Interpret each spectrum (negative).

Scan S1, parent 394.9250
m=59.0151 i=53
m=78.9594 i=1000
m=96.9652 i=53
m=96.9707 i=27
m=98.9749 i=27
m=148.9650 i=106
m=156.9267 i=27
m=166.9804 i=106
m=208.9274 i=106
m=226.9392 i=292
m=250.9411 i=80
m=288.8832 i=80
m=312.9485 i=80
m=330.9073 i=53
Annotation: Likely inorganic or metal-containing ion. tR 471 s.

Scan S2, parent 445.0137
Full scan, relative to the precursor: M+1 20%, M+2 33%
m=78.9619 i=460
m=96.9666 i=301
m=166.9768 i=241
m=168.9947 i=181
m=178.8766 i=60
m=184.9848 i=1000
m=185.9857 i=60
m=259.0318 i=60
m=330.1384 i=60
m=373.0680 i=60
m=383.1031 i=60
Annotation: Likely inorganic or metal-containing ion. tR 471 s.

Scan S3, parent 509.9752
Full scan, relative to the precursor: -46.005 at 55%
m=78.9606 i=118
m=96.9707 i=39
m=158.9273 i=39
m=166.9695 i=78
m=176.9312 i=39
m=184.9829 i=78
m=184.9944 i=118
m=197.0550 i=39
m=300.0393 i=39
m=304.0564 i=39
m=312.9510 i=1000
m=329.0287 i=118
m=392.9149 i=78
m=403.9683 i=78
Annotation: Likely inorganic or metal-containing ion. tR 471 s.

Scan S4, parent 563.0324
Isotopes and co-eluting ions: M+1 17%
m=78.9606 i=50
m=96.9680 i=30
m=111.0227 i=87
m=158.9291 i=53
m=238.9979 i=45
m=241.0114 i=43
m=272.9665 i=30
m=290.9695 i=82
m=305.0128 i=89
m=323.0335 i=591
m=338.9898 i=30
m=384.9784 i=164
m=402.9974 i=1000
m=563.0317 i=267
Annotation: Tentatively O=C1C(O)C(CO)OC(OP(=O)(O)OP(=O)(O)OCC2OC(n3ccc(=O)[nH]c3=O)C(O)C2O)C1O (C15H22N2O17P2, [M-H]-). Likely class: Pyrimidine nucleotides. A better scan would help confirm this. tR 471 s.
Structure candidates for C15H22N2O17P2 [M-H]-, most likely first: 0.66 O=C1C(O)C(CO)OC(OP(=O)(O)OP(=O)(O)OCC2OC(n3ccc(=O)[nH]c3=O)C(O)C2O)C1O; 0.34 none of these

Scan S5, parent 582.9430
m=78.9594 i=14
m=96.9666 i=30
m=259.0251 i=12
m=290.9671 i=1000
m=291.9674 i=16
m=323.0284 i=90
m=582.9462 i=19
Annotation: Likely inorganic or metal-containing ion. tR 471 s.

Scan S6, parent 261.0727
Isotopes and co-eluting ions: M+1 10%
m=71.0130 i=403 C3H3O2-
m=78.9631 i=99
m=84.0469 i=90
m=88.0402 i=526 C3H6NO2-
m=101.0730 i=675 C4H9N2O-
m=102.0586 i=213
m=109.0388 i=262
m=115.0049 i=313
m=127.0493 i=1000
m=128.0364 i=111 C5H6NO3-
m=132.0292 i=220 C4H6NO4-
m=145.0635 i=484
m=146.0450 i=145 C5H8NO4-
m=155.0786 i=89
Annotation: Composition C9H13N2O7-; not identified further. Likely class: Carboxylic acids and derivatives. tR 472 s.

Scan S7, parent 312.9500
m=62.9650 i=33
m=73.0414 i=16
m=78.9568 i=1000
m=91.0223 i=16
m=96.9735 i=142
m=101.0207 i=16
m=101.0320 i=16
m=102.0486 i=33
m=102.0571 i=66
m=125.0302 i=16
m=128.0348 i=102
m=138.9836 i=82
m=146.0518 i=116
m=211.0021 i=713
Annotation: Likely inorganic or metal-containing ion. tR 472 s.

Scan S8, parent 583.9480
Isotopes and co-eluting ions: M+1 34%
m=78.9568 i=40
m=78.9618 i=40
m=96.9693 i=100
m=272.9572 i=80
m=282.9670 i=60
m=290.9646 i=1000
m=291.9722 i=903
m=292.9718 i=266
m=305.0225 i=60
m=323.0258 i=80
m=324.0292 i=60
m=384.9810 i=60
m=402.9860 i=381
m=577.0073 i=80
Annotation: Likely inorganic or metal-containing ion. tR 472 s.

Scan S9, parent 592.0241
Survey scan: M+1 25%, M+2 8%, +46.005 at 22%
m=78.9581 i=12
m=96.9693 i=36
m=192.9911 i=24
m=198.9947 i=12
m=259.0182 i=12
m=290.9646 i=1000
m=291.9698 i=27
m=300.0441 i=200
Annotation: Likely inorganic or metal-containing ion. tR 472 s.

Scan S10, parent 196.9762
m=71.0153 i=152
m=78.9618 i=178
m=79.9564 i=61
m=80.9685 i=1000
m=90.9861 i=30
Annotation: Ion C4H5O7S-, likely [M-H]- of C4H6O7S; structure open. Some main peaks are unassigned, so the spectrum may be mixed. tR 472 s.

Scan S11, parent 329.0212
m=52.0216 i=16
m=71.0236 i=25
m=74.0270 i=33
m=78.9594 i=517 O3P-
m=80.9672 i=33
m=96.9707 i=1000 H2O4P-
m=100.0078 i=58
m=109.0388 i=153
m=123.0552 i=52 C6H7N2O-
m=148.9666 i=25
m=153.0624 i=25
m=167.0458 i=41 C7H7N2O3-
m=185.0574 i=167
m=211.0021 i=41
Annotation: Ion C8H14N2O8PS-, likely [M-H]- of C8H15N2O8PS; structure open. Likely class: Carboxylic acids and derivatives. tR 472 s.
Structure candidates for C8H15N2O8PS [M-H]-, most likely first: 0.16 O=C(O)CNC(=O)C(CS)NC(=O)CCOP(=O)(O)O (in silico); 0.84 none of these

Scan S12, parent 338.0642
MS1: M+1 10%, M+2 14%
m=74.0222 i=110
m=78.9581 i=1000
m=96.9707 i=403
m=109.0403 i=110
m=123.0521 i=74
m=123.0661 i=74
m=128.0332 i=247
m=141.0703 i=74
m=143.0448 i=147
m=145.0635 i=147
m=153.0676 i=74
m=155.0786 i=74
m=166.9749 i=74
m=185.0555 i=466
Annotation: Composition C10H16N3O8S-; not identified further. A better scan would help confirm this. Some main peaks are unassigned, so the spectrum may be mixed. tR 472 s.

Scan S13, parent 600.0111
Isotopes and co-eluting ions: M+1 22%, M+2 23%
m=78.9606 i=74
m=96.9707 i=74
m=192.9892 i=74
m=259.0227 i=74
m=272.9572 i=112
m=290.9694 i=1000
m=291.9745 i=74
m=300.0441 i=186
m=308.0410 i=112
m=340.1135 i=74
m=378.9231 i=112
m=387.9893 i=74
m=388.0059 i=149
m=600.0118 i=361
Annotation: Likely inorganic or metal-containing ion. tR 473 s.

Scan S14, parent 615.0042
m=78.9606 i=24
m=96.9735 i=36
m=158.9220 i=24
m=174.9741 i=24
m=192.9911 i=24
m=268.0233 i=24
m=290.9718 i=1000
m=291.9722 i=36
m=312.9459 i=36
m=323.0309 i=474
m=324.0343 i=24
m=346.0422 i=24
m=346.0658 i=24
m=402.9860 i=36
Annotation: Ion C14H22N2O19P3-, likely [M-H]- of C14H23N2O19P3; structure open. Likely class: Pyrimidine nucleotides. tR 473 s.
Structure candidates for C14H23N2O19P3 [M-H]-, most likely first: 0.12 O=c1ccn(C2OC(COP(=O)(O)OP(=O)(O)OC3OC(COP(=O)(O)O)C(O)C3O)C(O)C2O)c(=O)[nH]1 (in silico); 0.03 O=c1ccn(C2OC(COP(=O)(OC3(O)CC(O)C(CO)O3)OP(=O)(O)OP(=O)(O)O)C(O)C2O)c(=O)[nH]1; 0.85 none of these

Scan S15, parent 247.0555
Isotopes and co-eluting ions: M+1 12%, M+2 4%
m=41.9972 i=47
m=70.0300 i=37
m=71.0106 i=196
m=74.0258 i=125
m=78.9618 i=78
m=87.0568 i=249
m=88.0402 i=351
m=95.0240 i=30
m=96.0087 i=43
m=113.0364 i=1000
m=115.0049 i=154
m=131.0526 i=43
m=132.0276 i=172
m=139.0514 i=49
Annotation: Low-mass fragments fit 88.0402 C3H6NO2-, 87.0568 C3H7N2O-, 74.0258 C2H4NO2-. Formula candidates: C12H11N2O2S-, score 0.28; C8H11N2O7-, score 0.11. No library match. tR 473 s.

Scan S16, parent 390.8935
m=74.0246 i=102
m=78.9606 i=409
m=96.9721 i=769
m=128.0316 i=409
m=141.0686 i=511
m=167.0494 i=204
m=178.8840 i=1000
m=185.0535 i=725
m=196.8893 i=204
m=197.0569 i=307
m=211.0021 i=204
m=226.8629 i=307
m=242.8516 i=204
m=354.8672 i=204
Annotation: Low-mass fragments fit 74.0246 C2H4NO2-. No confident formula. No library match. The spectrum may be mixed. tR 473 s.

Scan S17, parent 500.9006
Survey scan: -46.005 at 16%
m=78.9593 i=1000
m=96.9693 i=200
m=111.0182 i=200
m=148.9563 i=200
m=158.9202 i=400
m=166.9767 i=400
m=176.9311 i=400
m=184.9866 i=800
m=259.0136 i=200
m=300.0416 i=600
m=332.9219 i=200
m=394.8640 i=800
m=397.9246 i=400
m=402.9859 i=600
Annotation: Likely inorganic or metal-containing ion. tR 473 s.

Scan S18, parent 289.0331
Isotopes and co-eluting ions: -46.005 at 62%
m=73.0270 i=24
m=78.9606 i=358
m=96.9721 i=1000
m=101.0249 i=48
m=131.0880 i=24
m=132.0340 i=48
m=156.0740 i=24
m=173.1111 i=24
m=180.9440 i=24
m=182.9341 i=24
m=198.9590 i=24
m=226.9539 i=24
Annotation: Composition C7H14O10P-; not identified further. A better scan would help confirm this. Some main peaks are unassigned, so the spectrum may be mixed. tR 474 s.

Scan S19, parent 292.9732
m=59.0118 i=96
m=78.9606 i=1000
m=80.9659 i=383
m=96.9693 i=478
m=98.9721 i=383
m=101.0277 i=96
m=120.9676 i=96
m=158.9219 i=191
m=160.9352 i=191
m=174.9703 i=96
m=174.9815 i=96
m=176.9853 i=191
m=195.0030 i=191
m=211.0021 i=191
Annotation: Likely inorganic or metal-containing ion. tR 474 s.

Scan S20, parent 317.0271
m=78.9593 i=628 O3P-
m=96.9707 i=77 H2O4P-
m=136.9666 i=665
m=143.0448 i=26
m=148.9666 i=51
m=158.9237 i=26
m=200.9379 i=26
m=210.9980 i=26
m=241.0092 i=169
m=259.0204 i=1000 C6H12O9P- loss of C2H2O2
m=312.9359 i=26
m=312.9533 i=26
m=317.0257 i=77 C8H14O11P- precursor
Annotation: Ion C8H14O11P-, likely [M-H]- of C8H15O11P; structure open. Likely class: Organooxygen compounds. tR 474 s.

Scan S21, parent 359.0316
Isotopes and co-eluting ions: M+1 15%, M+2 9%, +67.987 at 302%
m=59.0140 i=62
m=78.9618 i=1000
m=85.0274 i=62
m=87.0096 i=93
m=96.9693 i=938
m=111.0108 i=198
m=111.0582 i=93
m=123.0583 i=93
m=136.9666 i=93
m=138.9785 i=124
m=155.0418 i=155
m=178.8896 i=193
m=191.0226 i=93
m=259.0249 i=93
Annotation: Likely inorganic or metal-containing ion. A better scan would help confirm this. tR 474 s.

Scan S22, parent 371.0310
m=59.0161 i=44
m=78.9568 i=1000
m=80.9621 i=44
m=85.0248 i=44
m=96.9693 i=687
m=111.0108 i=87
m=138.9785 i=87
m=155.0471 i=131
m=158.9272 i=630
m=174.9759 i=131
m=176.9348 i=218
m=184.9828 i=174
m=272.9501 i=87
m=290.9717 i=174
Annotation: Likely inorganic or metal-containing ion. tR 474 s.

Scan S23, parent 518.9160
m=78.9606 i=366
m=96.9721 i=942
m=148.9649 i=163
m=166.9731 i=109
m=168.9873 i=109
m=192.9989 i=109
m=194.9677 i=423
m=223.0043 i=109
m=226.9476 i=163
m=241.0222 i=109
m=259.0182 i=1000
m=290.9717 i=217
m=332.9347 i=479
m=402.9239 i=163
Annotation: Likely inorganic or metal-containing ion. tR 474 s.

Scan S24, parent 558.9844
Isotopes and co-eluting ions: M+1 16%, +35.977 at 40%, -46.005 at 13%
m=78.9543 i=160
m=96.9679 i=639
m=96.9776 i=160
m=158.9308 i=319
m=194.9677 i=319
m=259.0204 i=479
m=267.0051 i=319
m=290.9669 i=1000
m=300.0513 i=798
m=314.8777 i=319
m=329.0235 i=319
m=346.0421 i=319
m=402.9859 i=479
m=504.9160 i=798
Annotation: Likely inorganic or metal-containing ion. tR 474 s.

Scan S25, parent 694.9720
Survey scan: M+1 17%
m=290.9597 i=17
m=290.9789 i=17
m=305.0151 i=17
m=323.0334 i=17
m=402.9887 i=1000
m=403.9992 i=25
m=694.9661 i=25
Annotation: Formula candidates: C22H16O24P-, score 0.09. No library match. tR 474 s.

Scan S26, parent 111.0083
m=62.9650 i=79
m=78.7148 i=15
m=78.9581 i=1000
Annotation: Ion C5H3O3-, likely [M-H]- of C5H4O3; structure open. Some main peaks are unassigned, so the spectrum may be mixed. tR 474 s.

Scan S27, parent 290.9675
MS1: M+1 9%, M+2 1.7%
m=62.9672 i=26
m=78.9593 i=1000 O3P-
m=96.9693 i=479 H2O4P-
m=111.0093 i=18
m=120.9707 i=118 C2H2O4P-
m=138.9802 i=17
m=158.9254 i=168
m=174.9796 i=166
m=176.9366 i=39
m=192.9891 i=141 C5H6O6P- loss of H3PO4
m=210.9999 i=164 C5H8O7P- loss of HPO3
m=254.9478 i=20
m=272.9570 i=13
m=290.9644 i=31 C5H9O10P2- precursor
Annotation: Ion C5H9O10P2-, likely [M-H]- of C5H10O10P2; structure open. tR 474 s.
Structure candidates for C5H10O10P2 [M-H]-, most likely first: 0.17 5-phospho-ribose cyclic-1,2-phosphate, O=P(O)(O)OCC1OC2OP(=O)(O)OC2C1O; 0.05 O=C1COP(=O)(O)OP(=O)(O)OCC(O)C1O; 0.78 none of these

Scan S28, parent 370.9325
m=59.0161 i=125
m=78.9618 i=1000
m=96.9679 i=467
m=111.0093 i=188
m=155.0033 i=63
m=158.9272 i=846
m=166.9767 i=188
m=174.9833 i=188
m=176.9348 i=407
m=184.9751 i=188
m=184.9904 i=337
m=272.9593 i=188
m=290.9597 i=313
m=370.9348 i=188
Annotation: Best ion formula, uncertain: C5H10O13P3-. Some main peaks are unassigned, so the spectrum may be mixed. tR 475 s.

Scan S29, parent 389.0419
m=78.9593 i=1000 O3P-
m=96.9693 i=862 H2O4P-
m=109.0402 i=52 C5H5N2O-
m=123.0567 i=65
m=128.0347 i=52 C5H6NO3-
m=158.9254 i=52
m=167.0475 i=113 C5H12O4P-
m=174.9851 i=65
m=185.0554 i=190
m=192.9930 i=111
m=197.0608 i=52
m=245.0748 i=52
m=290.9644 i=286
m=389.0443 i=119 C10H18N2O10PS- precursor
Annotation: Ion C10H18N2O10PS-, likely [M+CH3COO]- of C8H15N2O8PS; structure open. Likely class: Carboxylic acids and derivatives. Another ion of the same compound would help confirm this. tR 475 s.

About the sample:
Source: Homo sapiens
Acquired on: ABI Sciex 6600 TripleTOF
Strain: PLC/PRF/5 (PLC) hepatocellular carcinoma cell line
Material: Cultured cells
Genotype: wild type
Sample: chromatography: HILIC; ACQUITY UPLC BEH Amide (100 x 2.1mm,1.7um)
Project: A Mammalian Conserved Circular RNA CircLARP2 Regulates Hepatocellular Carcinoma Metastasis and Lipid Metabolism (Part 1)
